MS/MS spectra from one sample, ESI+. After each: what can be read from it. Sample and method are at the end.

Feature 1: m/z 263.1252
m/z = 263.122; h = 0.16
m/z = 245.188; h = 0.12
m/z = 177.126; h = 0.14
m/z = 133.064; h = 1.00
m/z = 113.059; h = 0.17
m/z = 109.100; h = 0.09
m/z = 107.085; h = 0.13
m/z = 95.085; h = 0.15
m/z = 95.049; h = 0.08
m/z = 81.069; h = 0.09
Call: The ion is C15H19O4+. A better scan would help confirm this. Estimated probability 0.97. It comes off at 4.8 min.
Peaks: 81.069: C6H9+ loss of C9H10O4 | 95.049: C6H7O+ loss of C9H12O3 | 95.085: C7H11+ loss of C8H8O4 | 107.085: C8H11+ loss of C7H8O4 | 109.100: C8H13+ loss of C7H6O4 | 113.059: C6H9O2+ loss of C9H10O2 | 133.064: C9H9O+ loss of C6H10O3 | 177.126: C12H17O+ loss of C3H2O3

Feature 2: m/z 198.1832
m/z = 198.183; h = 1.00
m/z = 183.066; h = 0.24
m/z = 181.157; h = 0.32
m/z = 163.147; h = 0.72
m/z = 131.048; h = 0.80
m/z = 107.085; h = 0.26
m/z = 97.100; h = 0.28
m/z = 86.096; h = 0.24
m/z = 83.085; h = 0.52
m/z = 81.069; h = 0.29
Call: The ion is C12H24NO+. Estimated probability 1.00. It comes off at 3.4 min.
Peaks: 81.069: C6H9+ loss of C6H15NO | 83.085: C6H11+ loss of C6H13NO | 86.096: C5H12N+ loss of C7H12O | 97.100: C7H13+ loss of C5H11NO | 107.085: C8H11+ loss of C4H13NO | 163.147: C12H19+ loss of H2O + NH3 | 181.157: C12H21O+ loss of NH3 | 198.183: C12H24NO+ precursor

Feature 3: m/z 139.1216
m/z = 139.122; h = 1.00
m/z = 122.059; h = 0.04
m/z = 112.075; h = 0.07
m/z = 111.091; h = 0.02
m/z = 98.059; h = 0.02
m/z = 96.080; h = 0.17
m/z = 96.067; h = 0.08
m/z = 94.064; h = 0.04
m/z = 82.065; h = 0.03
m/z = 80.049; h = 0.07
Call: C8H15N2+; most likely C8H14N2 as [M+H]+. No structure assigned. Estimated probability 0.88. It comes off at 0.8 min.
Peaks: 80.049: C5H6N+ loss of C3H9N | 82.065: C5H8N+ loss of C3H7N | 94.064: C6H8N+ loss of C2H7N | 96.080: C6H10N+ loss of C2H5N | 111.091: C6H11N2+ loss of C2H4 | 139.122: C8H15N2+ precursor

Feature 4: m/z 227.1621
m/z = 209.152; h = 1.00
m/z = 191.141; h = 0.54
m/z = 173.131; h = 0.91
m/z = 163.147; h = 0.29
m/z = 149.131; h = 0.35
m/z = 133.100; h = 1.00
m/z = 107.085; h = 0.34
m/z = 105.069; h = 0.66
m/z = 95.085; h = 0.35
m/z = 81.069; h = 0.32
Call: C13H23O3+; most likely C13H22O3 as [M+H]+. No structure assigned. Estimated probability 0.87. It comes off at 3.7 min.
Peaks: 81.069: C6H9+ loss of C7H14O3 | 95.085: C7H11+ loss of C6H12O3 | 105.069: C8H9+ loss of C5H14O3 | 107.085: C8H11+ loss of C5H12O3 | 133.100: C10H13+ loss of C3H10O3 | 149.131: C11H17+ loss of C2H6O3 | 163.147: C12H19+ loss of CH2O2 + H2O | 173.131: C13H17+ loss of 3 H2O | 191.141: C13H19O+ loss of 2 H2O | 209.152: C13H21O2+ loss of H2O
Possible structures for C13H22O3 [M+H]+ (probability): 0.21 tridecane-2,7,12-trione, CC(=O)CCCCC(=O)CCCCC(C)=O | 0.79 something else

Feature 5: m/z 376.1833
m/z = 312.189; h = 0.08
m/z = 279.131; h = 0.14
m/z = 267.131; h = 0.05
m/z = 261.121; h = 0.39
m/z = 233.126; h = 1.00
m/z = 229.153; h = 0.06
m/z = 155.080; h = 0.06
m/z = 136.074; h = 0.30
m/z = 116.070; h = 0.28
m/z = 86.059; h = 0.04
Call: Likely Pro-Tyr-Pro, O=C(NC(Cc1ccc(O)cc1)C(=O)N1CCCC1C(=O)O)C1CCCN1 or a close isomer (C19H25N3O5, [M+H]+). Estimated probability 0.72. It comes off at 1.1 min.
Peaks: 86.059: C4H8NO+ | 116.070: C5H10NO2+ | 136.074: C8H10NO+ | 155.080: C7H11N2O2+ | 229.153: C11H21N2O3+ loss of C8H5NO2 | 233.126: C13H17N2O2+ loss of C6H9NO3 | 261.121: C14H17N2O3+ loss of C5H9NO2 | 267.131: C13H19N2O4+ loss of C6H7NO | 279.131: C14H19N2O4+ loss of C5H7NO
Possible structures for C19H25N3O5 [M+H]+ (probability): 0.72 Pro-Tyr-Pro, O=C(NC(Cc1ccc(O)cc1)C(=O)N1CCCC1C(=O)O)C1CCCN1 | 0.28 something else

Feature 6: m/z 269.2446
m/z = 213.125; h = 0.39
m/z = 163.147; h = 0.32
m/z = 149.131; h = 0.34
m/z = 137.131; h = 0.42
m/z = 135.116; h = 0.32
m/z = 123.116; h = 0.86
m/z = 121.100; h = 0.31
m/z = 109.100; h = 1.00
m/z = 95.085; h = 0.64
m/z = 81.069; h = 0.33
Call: C17H33O2+; most likely C17H32O2 as [M+H]+. No structure assigned. Estimated probability 0.83. It comes off at 5.4 min.
Peaks: 81.069: C6H9+ loss of C11H24O2 | 95.085: C7H11+ loss of C10H22O2 | 109.100: C8H13+ loss of C9H20O2 | 121.100: C9H13+ loss of C8H20O2 | 123.116: C9H15+ loss of C8H18O2 | 135.116: C10H15+ loss of C7H18O2 | 137.131: C10H17+ loss of C7H16O2

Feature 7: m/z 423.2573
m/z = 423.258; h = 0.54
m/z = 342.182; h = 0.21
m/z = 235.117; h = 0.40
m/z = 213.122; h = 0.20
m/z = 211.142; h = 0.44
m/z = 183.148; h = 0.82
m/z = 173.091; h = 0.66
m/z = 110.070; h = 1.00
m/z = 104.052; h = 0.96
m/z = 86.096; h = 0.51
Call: C21H35N4O5+; most likely C21H34N4O5 as [M+H]+. No structure assigned. Class: Polypeptides. Estimated probability 0.83. It comes off at 2.0 min.
Peaks: 86.096: C5H12N+ | 110.070: C5H8N3+ | 173.091: C7H13N2O3+ | 183.148: C10H19N2O+ | 211.142: C11H19N2O2+ | 213.122: C10H17N2O3+ | 235.117: C11H15N4O2+ loss of C10H20O3 | 423.258: C21H35N4O5+ precursor
Possible structures for C21H34N4O5 [M+H]+ (probability): 0.10 CC(C)CC(NC(=O)C1CCCN1C(=O)C1CCCN1)C(=O)N1CCCC1C(=O)O | 0.07 CCC(C)C(NC(=O)C1CCCN1C(=O)C1CCCN1)C(=O)N1CCCC1C(=O)O (in silico) | 0.83 something else

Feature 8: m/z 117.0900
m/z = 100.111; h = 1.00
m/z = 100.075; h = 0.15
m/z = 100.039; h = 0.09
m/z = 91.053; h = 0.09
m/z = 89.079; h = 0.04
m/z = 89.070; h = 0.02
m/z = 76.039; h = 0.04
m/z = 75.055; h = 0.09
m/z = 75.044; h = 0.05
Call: Tentative composition C6H13O2+. A better scan would help confirm this. Much of the strong signal is not assigned to this ion. It comes off at 1.6 min.

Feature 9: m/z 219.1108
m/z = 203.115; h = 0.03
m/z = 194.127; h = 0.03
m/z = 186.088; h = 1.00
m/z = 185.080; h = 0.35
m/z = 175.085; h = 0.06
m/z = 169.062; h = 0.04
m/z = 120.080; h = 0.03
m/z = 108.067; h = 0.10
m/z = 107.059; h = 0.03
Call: Tentative composition C12H15N2O2+. Much of the strong signal is not assigned to this ion. It comes off at 0.9 min.

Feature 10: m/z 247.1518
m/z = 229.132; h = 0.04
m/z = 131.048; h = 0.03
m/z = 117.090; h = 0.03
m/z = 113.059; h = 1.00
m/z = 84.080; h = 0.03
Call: C12H23O5+; most likely C12H22O5 as [M+H]+. No structure assigned. Estimated probability 0.76. It comes off at 2.9 min.
Peaks: 113.059: C6H9O2+ loss of C6H14O3
Possible structures for C12H22O5 [M+H]+ (probability): 0.10 2-[2-(2-ethoxyethoxy)ethoxy]ethyl 2-methylprop-2-enoate, C=C(C)C(=O)OCCOCCOCCOCC | 0.03 2-[2-(2-ethoxyethoxy)ethoxy]ethyl cyclopropanecarboxylate, CCOCCOCCOCCOC(=O)C1CC1 | 0.87 something else

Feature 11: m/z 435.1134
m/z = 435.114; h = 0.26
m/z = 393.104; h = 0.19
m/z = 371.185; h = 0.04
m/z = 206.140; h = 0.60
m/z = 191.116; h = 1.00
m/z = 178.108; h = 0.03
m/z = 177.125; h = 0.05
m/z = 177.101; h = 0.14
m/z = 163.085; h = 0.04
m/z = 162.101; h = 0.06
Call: [M+H]+ of C18H19ClN6O5, probably CCN(CC)c1ccc(N=Nc2c(Cl)cc([N+](=O)[O-])cc2[N+](=O)[O-])c(NC(C)=O)c1. Class: Benzene and substituted derivatives. Estimated probability 0.76. It comes off at 5.8 min.
Peaks: 162.101: C9H12N3+ | 177.101: C10H13N2O+ | 191.116: C11H15N2O+ | 206.140: C12H18N2O+• | 393.104: C16H18ClN6O4+ loss of C2H2O | 435.114: C18H20ClN6O5+ precursor
Possible structures for C18H19ClN6O5 [M+H]+ (probability): 0.76 CCN(CC)c1ccc(N=Nc2c(Cl)cc([N+](=O)[O-])cc2[N+](=O)[O-])c(NC(C)=O)c1 | 0.24 something else

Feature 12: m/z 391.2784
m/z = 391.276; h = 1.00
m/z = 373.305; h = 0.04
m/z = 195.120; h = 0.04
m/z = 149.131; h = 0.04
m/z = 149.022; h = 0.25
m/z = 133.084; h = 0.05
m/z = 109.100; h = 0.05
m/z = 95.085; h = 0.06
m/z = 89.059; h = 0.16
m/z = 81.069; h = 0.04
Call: Tentative composition C22H40NaO4+. A better scan would help confirm this. Estimated probability 0.87. It comes off at 6.5 min.
Peaks: 81.069: C6H9+ | 95.085: C7H11+ | 109.100: C8H13+ | 149.131: C11H17+ | 391.276: C22H40NaO4+ precursor

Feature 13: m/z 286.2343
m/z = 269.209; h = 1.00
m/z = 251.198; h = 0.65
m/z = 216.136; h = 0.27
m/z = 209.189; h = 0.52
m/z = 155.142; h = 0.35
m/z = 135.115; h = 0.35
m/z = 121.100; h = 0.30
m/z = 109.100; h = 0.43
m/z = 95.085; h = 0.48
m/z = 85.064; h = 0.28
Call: Tentative composition C16H32NO3+. Estimated probability 0.84. It comes off at 5.3 min.
Peaks: 85.064: C5H9O+ | 95.085: C7H11+ loss of C9H21NO3 | 109.100: C8H13+ loss of C8H19NO3 | 121.100: C9H13+ loss of C7H19NO3 | 135.115: C10H15+ loss of C6H17NO3 | 155.142: C10H19O+ loss of C6H13NO2 | 209.189: C14H25O+ loss of C2H7NO2 | 251.198: C16H27O2+ loss of H2O + NH3 | 269.209: C16H29O3+ loss of NH3

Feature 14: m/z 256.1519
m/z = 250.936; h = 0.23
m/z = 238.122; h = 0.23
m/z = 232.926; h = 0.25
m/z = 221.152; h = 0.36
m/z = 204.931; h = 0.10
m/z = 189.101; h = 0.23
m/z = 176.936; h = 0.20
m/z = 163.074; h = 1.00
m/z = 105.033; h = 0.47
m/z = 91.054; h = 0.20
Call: Fragments with one fitting formula: 91.054 C7H7+. It comes off at 3.5 min.

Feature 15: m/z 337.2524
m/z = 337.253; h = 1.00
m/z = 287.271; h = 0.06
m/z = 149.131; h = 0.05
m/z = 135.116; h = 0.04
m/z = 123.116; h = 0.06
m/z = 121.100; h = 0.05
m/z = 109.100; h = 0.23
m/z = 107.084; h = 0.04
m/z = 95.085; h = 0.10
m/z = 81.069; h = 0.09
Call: Ranked ion formulas (unconfirmed): C21H37OS+ (100% of fragment height). Assuming C21H37OS+: fragments: 287.271 C21H35+, 149.131 C11H17+, 135.116 C10H15+, 123.116 C9H15+, 121.100 C9H13+, 109.100 C8H13+, 107.084 C8H11+, 95.085 C7H11+, 81.069 C6H9+. It comes off at 6.3 min.

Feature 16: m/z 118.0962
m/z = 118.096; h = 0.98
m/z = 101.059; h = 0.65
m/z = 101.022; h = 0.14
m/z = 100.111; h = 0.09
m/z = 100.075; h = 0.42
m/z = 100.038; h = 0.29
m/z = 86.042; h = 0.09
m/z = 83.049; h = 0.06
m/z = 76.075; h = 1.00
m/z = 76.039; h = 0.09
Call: Tentative composition C4H12N3O+. It comes off at 0.4 min.

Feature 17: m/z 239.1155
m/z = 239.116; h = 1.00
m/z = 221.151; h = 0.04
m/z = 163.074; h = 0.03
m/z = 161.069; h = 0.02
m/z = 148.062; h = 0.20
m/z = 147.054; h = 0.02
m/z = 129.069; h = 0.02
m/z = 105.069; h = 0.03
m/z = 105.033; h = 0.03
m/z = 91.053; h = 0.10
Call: C15H15N2O+; most likely C15H14N2O as [M+H]+. No structure assigned. Estimated probability 0.79. It comes off at 3.6 min.
Peaks: 91.053: C7H7+ loss of C8H8N2O | 105.033: C7H5O+ loss of C8H10N2 | 105.069: C8H9+ loss of C7H6N2O | 129.069: C10H9+ loss of C5H6N2O | 147.054: C8H7N2O+ loss of C7H8 | 148.062: C8H8N2O+• | 161.069: C9H9N2O+ loss of C6H6 | 239.116: C15H15N2O+ precursor

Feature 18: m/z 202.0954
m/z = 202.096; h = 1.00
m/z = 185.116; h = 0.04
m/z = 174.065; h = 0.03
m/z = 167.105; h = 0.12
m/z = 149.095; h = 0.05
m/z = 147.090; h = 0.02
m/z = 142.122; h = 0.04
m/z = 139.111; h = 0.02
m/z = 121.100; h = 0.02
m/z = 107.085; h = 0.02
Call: The ion is C11H12N3O+. A better scan would help confirm this. It comes off at 2.3 min.

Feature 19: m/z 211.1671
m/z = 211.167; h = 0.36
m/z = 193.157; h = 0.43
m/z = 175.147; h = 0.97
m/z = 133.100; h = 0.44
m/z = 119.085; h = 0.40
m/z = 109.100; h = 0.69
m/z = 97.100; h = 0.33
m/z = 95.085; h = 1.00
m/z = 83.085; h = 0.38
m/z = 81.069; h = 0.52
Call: Losses from the precursor: H2O to 193.157, 2 H2O to 175.147. Fragments with one fitting formula: 109.100 C8H13+, 97.100 C7H13+, 95.085 C7H11+, 83.085 C6H11+, 81.069 C6H9+. It comes off at 3.7 min.

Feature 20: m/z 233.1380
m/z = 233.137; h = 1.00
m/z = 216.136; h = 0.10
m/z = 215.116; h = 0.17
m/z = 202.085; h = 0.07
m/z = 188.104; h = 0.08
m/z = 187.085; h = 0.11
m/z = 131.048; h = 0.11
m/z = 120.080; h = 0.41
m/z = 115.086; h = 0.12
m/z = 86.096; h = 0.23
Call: C12H17N4O+; most likely C12H16N4O as [M+H]+. No structure assigned. Estimated probability 0.76. It comes off at 2.1 min.
Peaks: 86.096: C5H12N+ loss of C7H5N3O | 115.086: C5H11N2O+ loss of C7H6N2 | 120.080: C8H10N+ loss of C4H7N3O | 131.048: C9H7O+ loss of C3H10N4 | 187.085: C11H11N2O+ loss of CH6N2 | 188.104: C10H12N4+• | 216.136: C12H16N4+• | 233.137: C12H17N4O+ precursor

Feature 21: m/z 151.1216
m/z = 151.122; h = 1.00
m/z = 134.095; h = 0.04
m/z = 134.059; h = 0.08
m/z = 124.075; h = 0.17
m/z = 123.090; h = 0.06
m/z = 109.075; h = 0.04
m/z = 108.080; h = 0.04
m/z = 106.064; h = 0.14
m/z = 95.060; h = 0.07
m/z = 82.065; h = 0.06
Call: C9H15N2+; most likely C9H14N2 as [M+H]+. No structure assigned. Estimated probability 0.82. It comes off at 1.4 min.
Peaks: 82.065: C5H8N+ loss of C4H7N | 95.060: C5H7N2+ loss of C4H8 | 106.064: C7H8N+ loss of C2H7N | 108.080: C7H10N+ loss of C2H5N | 109.075: C6H9N2+ loss of C3H6 | 123.090: C7H11N2+ loss of C2H4 | 134.095: C9H12N+ loss of NH3 | 151.122: C9H15N2+ precursor

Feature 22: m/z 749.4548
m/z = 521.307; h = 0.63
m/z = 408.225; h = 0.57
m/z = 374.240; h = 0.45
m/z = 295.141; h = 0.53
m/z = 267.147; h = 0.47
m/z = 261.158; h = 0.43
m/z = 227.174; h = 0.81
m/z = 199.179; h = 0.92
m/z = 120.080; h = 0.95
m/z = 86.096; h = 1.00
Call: Fragments with one fitting formula: 120.080 C8H10N+, 86.096 C5H12N+. It comes off at 3.5 min.

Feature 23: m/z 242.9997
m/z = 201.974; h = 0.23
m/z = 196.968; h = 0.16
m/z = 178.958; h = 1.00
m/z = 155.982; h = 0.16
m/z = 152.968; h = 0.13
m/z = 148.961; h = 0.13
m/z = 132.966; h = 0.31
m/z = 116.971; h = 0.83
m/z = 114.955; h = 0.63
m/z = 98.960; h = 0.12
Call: Reads as inorganic or metal-containing ion. Estimated probability 0.80. It comes off at 7.8 min.

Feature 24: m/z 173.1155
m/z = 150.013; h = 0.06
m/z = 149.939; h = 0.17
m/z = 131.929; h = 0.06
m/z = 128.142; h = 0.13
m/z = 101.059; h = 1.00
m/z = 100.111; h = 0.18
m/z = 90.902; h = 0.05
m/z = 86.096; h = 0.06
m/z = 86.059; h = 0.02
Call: The ion is C9H17O3+. A better scan would help confirm this. Estimated probability 0.91. It comes off at 4.3 min.
Peaks: 101.059: C5H9O2+ loss of C4H8O

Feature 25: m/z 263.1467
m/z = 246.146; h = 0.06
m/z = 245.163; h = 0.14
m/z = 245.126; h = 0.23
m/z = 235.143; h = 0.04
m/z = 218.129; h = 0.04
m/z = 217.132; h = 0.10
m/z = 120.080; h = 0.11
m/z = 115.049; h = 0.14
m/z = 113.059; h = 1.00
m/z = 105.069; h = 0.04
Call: Fragments with one fitting formula: 120.080 C8H10N+, 115.049 C4H7N2O2+, 113.059 C6H9O2+. Ranked ion formulas (unconfirmed): C12H23O6+ (32% of fragment height). It comes off at 2.5 min.

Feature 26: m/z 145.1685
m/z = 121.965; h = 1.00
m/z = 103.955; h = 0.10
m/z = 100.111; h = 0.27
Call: Tentative composition C8H21N2+. Much of the strong signal is not assigned to this ion. It comes off at 6.6 min.

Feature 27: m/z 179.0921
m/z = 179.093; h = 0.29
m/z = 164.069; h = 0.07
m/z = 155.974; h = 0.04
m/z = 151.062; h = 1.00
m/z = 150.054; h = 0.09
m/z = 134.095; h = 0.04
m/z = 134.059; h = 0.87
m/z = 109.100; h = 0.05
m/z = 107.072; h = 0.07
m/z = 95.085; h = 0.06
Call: Losses from the precursor: C2H4 to 151.062. It comes off at 4.3 min.

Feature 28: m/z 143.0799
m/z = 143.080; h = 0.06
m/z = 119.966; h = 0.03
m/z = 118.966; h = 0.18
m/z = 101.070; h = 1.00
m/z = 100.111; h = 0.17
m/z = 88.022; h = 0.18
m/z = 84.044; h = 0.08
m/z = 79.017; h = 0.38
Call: C6H11N2O2+; most likely C6H10N2O2 as [M+H]+. No structure assigned. Estimated probability 0.86. It comes off at 9.7 min.
Peaks: 79.017: C5H3O+ loss of CH8N2O | 84.044: C4H6NO+ loss of C2H5NO | 101.070: C4H9N2O+ loss of C2H2O | 143.080: C6H11N2O2+ precursor

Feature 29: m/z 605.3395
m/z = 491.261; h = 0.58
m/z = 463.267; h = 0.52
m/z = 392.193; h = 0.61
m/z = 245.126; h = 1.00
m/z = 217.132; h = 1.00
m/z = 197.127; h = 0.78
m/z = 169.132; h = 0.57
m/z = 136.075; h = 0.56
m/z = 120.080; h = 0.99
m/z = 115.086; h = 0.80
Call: Tentative composition C33H45N6O5+. Estimated probability 0.63. It comes off at 2.7 min.
Peaks: 115.086: C5H11N2O+ | 120.080: C8H10N+ | 136.075: C8H10NO+ | 169.132: C9H17N2O+ | 197.127: C10H17N2O2+ | 217.132: C13H17N2O+ | 245.126: C14H17N2O2+ | 392.193: C23H26N3O3+ | 463.267: C27H35N4O3+ loss of C6H10N2O2 | 491.261: C28H35N4O4+ loss of C5H10N2O

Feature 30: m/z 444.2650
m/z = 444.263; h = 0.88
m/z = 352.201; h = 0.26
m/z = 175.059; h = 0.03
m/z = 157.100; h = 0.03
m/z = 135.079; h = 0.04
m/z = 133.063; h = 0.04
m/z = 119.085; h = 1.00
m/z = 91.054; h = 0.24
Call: Fragments with one fitting formula: 119.085 C9H11+, 91.054 C7H7+. Ranked ion formulas (unconfirmed): C23H43NO3PS+ (83% of fragment height). It comes off at 5.1 min.

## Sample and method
Organism or sample type: Homo sapiens
Mass spectrometer: Q Exactive
Extract: methanol-water (1:1)
Clinical group: no disease reported
Method: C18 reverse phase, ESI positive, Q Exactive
Material: tooth powder
Title: phase2 1000 teeth
MassIVE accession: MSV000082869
